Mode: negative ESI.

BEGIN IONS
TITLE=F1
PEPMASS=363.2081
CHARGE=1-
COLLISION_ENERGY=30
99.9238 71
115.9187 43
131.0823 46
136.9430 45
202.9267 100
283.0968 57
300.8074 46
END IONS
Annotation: The ion is C22H32ClO2-. Another ion of the same compound would help confirm this. Much of the strong signal is not assigned to this ion. Observed at 62 s.

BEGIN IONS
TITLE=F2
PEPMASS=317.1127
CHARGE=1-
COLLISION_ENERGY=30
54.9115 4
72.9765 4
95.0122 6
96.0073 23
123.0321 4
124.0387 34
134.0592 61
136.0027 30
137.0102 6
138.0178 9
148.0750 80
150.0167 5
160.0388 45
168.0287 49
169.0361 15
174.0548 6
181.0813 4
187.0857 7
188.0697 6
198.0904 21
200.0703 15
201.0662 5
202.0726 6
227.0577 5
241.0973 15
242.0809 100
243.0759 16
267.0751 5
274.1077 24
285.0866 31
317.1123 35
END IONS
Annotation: Mass differences fit CH4O to 285.0866, C2H5NO2 to 242.0809. Formula candidates: C16H17N2O5- (score 0.80, explains 100%). Top candidate: [M-H]- of C16H18N2O5. If C16H17N2O5-: main product ions: 285.0866 C15H13N2O4-, 274.1077 C15H16NO4-, 267.0751 C15H11N2O3-, 243.0759 C13H11N2O3-, 242.0809 C14H12NO3-, 241.0973 C14H13N2O2-, 201.0662 C11H9N2O2-, 200.0703 C12H10NO2-, 198.0904 C13H12NO-, 188.0697 C11H10NO2-, 187.0857 C11H11N2O-, 174.0548 C10H8NO2-, 168.0287 C7H6NO4-, 160.0388 C9H6NO2-, 148.0750 C9H10NO-, 138.0178 C6H4NO3-, 134.0592 C8H8NO-, 124.0387 C6H6NO2-, 96.0073 C4H2NO2-, 95.0122 C5H3O2-. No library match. Observed at 64 s.

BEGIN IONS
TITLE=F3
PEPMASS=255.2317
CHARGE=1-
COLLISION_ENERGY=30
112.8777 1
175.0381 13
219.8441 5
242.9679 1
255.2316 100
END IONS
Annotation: Tentative composition C16H31O2-. Observed at 64 s.

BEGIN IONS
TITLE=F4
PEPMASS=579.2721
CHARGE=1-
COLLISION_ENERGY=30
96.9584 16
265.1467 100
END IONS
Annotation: Formula candidates: C29H43N2O8S- (score 0.16, explains 82%). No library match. Observed at 68 s.

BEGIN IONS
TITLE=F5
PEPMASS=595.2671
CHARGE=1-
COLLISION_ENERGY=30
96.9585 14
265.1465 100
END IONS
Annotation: Formula candidates: C29H43N2O9S- (score 0.09, explains 100%). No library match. Observed at 68 s.

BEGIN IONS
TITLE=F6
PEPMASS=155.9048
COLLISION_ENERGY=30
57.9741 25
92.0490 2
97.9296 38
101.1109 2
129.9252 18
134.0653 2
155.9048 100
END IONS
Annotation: Likely inorganic or metal-containing ion. Observed at 69 s.

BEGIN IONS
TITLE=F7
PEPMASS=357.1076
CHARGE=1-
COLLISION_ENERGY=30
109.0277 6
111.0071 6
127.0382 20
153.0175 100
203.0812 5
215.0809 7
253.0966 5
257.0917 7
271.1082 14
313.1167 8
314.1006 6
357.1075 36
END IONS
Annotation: Ion C16H16F3N2O4-, likely [M+CF3COO]- of C14H16N2O2; structure open. Another ion of the same compound would help confirm this. Observed at 70 s.
Assigned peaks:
  109.0277 C6H5O2-
  111.0071 C5H3O3-
  127.0382 C6H7O3-
  153.0175 C7H5O4-
  271.1082 C12H16FN2O4- (loss of C4F2)

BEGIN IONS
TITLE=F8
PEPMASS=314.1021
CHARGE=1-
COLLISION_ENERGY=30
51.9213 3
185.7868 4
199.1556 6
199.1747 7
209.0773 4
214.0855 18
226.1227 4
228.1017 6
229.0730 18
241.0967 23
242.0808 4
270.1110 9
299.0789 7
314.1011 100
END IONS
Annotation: Tentative composition C17H16NO5-. Observed at 76 s.
Assigned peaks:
  214.0855 C13H12NO2-
  226.1227 C15H16NO- (loss of C2O4)
  228.1017 C14H14NO2- (loss of C3H2O3)
  229.0730 C13H11NO3-•
  242.0808 C14H12NO3- (loss of C3H4O2)
  270.1110 C16H16NO3- (loss of CO2)
  299.0789 C16H13NO5-•
  314.1011 C17H16NO5- precursor

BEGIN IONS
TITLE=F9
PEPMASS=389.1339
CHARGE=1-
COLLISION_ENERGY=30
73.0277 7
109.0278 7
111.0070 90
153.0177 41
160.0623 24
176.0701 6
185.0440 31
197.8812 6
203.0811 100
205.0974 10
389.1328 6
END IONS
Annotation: Tentative composition C19H21N2O7-. Another ion of the same compound would help confirm this. Observed at 77 s.
Assigned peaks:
  73.0277 C3H5O2-
  109.0278 C6H5O2-
  111.0070 C5H3O3-
  153.0177 C7H5O4-
  160.0623 C9H8N2O-•
  176.0701 C10H10NO2-
  185.0440 C8H9O5-
  203.0811 C11H11N2O2-
  205.0974 C11H13N2O2-
  389.1328 C19H21N2O7- precursor

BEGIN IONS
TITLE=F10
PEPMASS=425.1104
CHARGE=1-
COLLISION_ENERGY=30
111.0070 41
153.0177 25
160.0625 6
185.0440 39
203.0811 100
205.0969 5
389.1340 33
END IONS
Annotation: Formula candidates: C19H22ClN2O7- (score 0.14, explains 96%). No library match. Observed at 77 s.

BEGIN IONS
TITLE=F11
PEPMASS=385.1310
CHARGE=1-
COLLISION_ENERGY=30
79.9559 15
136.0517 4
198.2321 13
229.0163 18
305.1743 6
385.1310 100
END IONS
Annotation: Ion C18H25O7S-, likely [M-H]- of C18H26O7S; structure open. This scan alone may not settle the call. Observed at 80 s.
Ranked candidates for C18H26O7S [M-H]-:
  Cc1c(OS(=O)(=O)O)cc2c(c1C)OC(C)(CCCC(C)C(=O)O)CC2 (in silico) 18%
  not listed 82%
Assigned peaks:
  136.0517 C8H8O2-•
  229.0163 C9H9O5S-
  305.1743 C18H25O4- (loss of SO3)
  385.1310 C18H25O7S- precursor

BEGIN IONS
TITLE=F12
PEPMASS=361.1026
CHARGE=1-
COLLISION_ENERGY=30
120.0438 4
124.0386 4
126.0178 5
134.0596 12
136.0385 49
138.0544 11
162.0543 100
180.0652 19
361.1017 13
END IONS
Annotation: Formula candidates: C17H17N2O7- (score 0.72, explains 90%). Top candidate: [M-H]- of C17H18N2O7. If C17H17N2O7-: fragment formulas: 180.0652 C9H10NO3-, 162.0543 C9H8NO2-, 138.0544 C7H8NO2-, 136.0385 C7H6NO2-, 134.0596 C8H8NO-, 126.0178 C5H4NO3-. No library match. Observed at 81 s.

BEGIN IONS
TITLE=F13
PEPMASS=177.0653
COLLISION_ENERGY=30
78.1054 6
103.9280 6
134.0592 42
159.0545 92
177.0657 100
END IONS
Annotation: Ion C9H9N2O2-, likely [M-H]- of C9H10N2O2; structure open. Observed at 81 s.
Assigned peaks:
  134.0592 C8H8NO- (loss of HNCO)
  159.0545 C9H7N2O- (loss of H2O)
  177.0657 C9H9N2O2- precursor

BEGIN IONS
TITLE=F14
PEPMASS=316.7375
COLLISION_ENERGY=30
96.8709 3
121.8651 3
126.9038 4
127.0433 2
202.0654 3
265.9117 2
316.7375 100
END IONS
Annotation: Likely inorganic or metal-containing ion. Observed at 82 s.

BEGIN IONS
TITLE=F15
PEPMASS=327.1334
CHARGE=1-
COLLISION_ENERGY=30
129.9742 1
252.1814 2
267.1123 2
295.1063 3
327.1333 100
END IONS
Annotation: Tentative composition C18H19N2O4-. Observed at 84 s.
Assigned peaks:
  267.1123 C16H15N2O2- (loss of C2H4O2)
  295.1063 C17H15N2O3- (loss of CH4O)
  327.1333 C18H19N2O4- precursor

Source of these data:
Species: Homo sapiens
Mass spectrometer: Thermo Q Exactive Plus Orbitrap
Time: time point 3
Material: jejunum lumen supernatant
Method: HILIC, negative mode
Sample metadata: factor: Time point 3
Project: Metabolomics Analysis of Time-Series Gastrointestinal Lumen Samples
